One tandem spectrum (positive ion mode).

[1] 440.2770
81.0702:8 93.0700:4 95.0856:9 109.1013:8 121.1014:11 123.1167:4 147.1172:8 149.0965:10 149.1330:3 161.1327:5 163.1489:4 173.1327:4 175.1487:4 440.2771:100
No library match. Tentative formulas, best first: C20H43NO7P+, score 0.71; C27H38NO4+, score 0.09. Top candidate: [M+H]+ of C20H42NO7P. Assuming C20H43NO7P+: fragment formulas: 175.1487 C13H19+, 173.1327 C13H17+, 163.1489 C12H19+, 161.1327 C12H17+, 149.1330 C11H17+, 149.0965 C10H13O+, 147.1172 C11H15+, 123.1167 C9H15+, 121.1014 C9H13+, 109.1013 C8H13+, 95.0856 C7H11+, 93.0700 C7H9+, 81.0702 C6H9+. RT = 5.3 min
